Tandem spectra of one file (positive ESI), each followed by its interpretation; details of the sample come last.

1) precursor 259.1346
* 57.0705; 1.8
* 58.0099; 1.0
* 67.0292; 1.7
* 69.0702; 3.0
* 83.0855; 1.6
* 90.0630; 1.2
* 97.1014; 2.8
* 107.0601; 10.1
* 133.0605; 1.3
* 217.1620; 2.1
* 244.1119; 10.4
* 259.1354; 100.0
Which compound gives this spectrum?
Small ions: 97.1014 C7H13+, 83.0855 C6H11+, 69.0702 C5H9+, 57.0705 C4H9+. Formula: undetermined. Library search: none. RT = 364 s

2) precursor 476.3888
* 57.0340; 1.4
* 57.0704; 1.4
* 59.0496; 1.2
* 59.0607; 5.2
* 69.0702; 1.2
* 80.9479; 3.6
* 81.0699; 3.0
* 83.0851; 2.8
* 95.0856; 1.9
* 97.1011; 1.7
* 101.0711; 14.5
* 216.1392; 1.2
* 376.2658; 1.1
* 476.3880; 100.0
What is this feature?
Small ions: 101.0711 C4H9N2O+, 97.1011 C7H13+, 95.0856 C7H11+, 83.0851 C6H11+, 81.0699 C6H9+, 59.0607 C2H7N2+, 57.0704 C4H9+, 57.0340 C3H5O+. Formula: undetermined. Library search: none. RT = 317 s

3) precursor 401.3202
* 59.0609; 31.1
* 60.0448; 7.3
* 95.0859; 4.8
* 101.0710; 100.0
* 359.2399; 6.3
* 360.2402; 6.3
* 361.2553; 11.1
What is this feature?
Small ions: 101.0710 C4H9N2O+, 60.0448 C2H6NO+, 59.0609 C2H7N2+. Formula: undetermined. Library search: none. RT = 321 s

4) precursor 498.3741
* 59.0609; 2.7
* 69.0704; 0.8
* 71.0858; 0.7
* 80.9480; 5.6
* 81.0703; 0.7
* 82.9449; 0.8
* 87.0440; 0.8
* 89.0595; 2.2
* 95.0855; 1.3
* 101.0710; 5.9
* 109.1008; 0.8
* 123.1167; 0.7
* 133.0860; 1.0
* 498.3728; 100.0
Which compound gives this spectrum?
Small ions: 123.1167 C9H15+, 109.1008 C8H13+, 101.0710 C4H9N2O+, 95.0855 C7H11+, 89.0595 C4H9O2+, 87.0440 C4H7O2+, 69.0704 C5H9+, 59.0609 C2H7N2+. Possible markers: 89.0595 (polyethylene glycol unit). Formula: undetermined. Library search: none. RT = 309 s

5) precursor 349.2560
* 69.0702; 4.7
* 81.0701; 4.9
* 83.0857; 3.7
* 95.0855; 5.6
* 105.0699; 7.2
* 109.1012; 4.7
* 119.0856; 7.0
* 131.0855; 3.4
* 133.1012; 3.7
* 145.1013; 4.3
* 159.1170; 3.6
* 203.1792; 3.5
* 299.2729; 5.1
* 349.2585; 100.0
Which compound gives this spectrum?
Small ions: 145.1013 C11H13+, 119.0856 C9H11+, 109.1012 C8H13+, 105.0699 C8H9+, 95.0855 C7H11+, 83.0857 C6H11+, 81.0701 C6H9+, 69.0702 C5H9+. Candidate ion formulas, none certain: C22H37OS+ 0.82. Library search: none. RT = 315 s

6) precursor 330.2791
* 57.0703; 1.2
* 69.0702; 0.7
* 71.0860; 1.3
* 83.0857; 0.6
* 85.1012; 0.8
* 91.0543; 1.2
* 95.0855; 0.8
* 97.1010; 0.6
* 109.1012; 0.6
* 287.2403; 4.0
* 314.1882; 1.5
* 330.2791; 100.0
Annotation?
Ion formula probably C22H36NO+. Confidence 0.65. RT = 313 s

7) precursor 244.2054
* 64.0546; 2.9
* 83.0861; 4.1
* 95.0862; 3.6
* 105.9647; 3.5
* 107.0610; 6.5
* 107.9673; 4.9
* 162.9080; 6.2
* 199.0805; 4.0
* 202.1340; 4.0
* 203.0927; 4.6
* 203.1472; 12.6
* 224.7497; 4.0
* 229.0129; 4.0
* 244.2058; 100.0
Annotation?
Small ions: 95.0862 C7H11+, 83.0861 C6H11+. Formula: undetermined. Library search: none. RT = 433 s

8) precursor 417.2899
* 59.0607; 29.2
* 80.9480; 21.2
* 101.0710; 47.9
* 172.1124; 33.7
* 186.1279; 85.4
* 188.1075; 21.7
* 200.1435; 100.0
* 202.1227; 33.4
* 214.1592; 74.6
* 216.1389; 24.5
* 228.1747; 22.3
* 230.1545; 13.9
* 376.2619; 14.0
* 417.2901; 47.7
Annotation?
Ion C28H37N2O+, likely [M+H]+ of C28H36N2O; structure open. Confidence 0.83. RT = 321 s

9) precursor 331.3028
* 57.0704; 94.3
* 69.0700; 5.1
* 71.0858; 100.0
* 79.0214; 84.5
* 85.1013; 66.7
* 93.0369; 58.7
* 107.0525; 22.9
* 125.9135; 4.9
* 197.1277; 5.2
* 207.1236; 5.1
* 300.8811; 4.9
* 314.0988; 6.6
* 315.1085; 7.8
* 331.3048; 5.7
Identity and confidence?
Small ions: 85.1013 C6H13+, 71.0858 C5H11+, 69.0700 C5H9+, 57.0704 C4H9+. Candidate ion formulas, none certain: C20H43OS+ 0.39. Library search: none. RT = 358 s

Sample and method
Source given for the study: environmental samples
Instrument: Q Exactive
Study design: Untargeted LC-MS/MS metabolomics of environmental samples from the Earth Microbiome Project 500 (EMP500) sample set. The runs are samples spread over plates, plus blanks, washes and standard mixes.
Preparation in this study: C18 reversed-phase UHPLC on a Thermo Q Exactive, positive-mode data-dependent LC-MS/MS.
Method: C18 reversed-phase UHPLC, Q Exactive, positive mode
Data set: EMP 500 Metabolomics
Tags: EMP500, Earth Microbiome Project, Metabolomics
